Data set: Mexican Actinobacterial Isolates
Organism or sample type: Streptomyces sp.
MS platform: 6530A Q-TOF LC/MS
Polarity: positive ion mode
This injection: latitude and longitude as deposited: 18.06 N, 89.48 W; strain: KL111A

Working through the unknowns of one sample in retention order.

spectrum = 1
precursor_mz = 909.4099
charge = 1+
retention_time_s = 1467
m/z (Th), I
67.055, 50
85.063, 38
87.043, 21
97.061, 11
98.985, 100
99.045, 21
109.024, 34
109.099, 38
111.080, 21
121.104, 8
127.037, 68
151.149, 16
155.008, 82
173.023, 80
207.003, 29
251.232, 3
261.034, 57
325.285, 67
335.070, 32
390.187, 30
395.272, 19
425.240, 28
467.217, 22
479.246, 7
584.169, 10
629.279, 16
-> By mass alone: 151.149 C11H19+, 87.043 C4H7O2+, 67.055 C5H7+.

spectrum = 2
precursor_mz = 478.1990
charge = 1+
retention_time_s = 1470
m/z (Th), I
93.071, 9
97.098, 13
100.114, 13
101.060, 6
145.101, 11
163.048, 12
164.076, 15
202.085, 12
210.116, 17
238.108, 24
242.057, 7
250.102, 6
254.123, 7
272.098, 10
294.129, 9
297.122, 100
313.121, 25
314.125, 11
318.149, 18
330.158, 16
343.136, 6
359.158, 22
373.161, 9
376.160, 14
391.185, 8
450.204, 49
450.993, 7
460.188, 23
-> Mass differences fit H2O to 460.188, CO to 450.204. Tentative formulas, best first: C24H33NO7P+ (92% of fragment height); C26H28N3O6+ (87% of fragment height). If right, neutral C24H32NO7P, [M+H]+. Under C24H33NO7P+: main product ions: 460.188 C24H31NO6P+, 450.204 C23H33NO6P+, 359.158 C17H28O6P+, 343.136 C23H19O3+, 297.122 C15H22O4P+, 294.129 C22H16N+, 238.108 C12H16NO4+, 145.101 C11H13+, 101.060 C5H9O2+, 93.071 C7H9+.

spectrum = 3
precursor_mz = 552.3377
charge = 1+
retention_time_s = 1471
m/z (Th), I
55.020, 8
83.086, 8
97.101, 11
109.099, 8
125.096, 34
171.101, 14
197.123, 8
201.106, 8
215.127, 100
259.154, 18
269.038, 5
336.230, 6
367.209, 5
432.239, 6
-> By mass alone: 97.101 C7H13+, 83.086 C6H11+.

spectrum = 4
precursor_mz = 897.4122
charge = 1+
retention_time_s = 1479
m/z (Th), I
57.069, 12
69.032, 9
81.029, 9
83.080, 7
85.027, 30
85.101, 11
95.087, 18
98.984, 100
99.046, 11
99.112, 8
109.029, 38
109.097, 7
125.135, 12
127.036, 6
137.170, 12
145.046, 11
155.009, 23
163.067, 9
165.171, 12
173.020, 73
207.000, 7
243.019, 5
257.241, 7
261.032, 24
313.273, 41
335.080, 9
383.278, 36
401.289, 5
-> By mass alone: 85.101 C6H13+, 57.069 C4H9+.

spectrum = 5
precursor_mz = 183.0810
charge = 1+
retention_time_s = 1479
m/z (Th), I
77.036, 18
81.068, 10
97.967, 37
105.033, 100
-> [M+H]+ of C13H10O; best candidate, uncertain: Benzophenone, O=C(c1ccccc1)c1ccccc1. Likely class: Benzene and substituted derivatives. A better scan would help confirm this. (p = 0.68).
Assigned peaks: 105.033 C7H5O+ loss of C6H6
Possible structures for C13H10O [M+H]+ (probability): 0.68 Benzophenone, O=C(c1ccccc1)c1ccccc1 | 0.06 1-phenylhepta-2,4-diyn-1-one, CCC#CC#CC(=O)c1ccccc1 | 0.04 2-cyclopenta-2,4-dien-1-ylidene-1-phenylethanone, O=C(C=C1C=CC=C1)c1ccccc1 | 0.03 C=C1C=CC=C1C(=O)c1ccccc1 (in silico) | 0.19 something else

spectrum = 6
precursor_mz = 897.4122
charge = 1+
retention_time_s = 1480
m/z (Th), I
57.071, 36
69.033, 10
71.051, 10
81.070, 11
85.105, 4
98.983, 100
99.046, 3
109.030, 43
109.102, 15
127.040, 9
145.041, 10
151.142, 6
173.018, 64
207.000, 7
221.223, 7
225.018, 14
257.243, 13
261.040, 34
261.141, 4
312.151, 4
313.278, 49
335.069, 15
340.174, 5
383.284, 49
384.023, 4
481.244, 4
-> By mass alone: 109.102 C8H13+, 71.051 C4H7O+, 57.071 C4H9+.

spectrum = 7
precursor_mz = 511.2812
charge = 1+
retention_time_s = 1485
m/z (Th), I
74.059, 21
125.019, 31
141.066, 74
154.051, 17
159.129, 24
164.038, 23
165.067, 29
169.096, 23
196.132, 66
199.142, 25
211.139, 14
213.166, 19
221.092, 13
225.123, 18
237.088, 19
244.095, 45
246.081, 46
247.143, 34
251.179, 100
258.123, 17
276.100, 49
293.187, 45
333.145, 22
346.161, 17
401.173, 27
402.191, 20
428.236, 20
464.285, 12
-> By mass alone: 74.059 C3H8NO+. Tentative formulas, best first: C29H39N2O6+ (96% of fragment height).

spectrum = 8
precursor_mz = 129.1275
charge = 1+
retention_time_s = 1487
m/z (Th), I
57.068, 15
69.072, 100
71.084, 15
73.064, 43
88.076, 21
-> C8H17O+; most likely C8H16O as [M+H]+. No structure assigned. Much of the strong signal is not assigned to this ion.
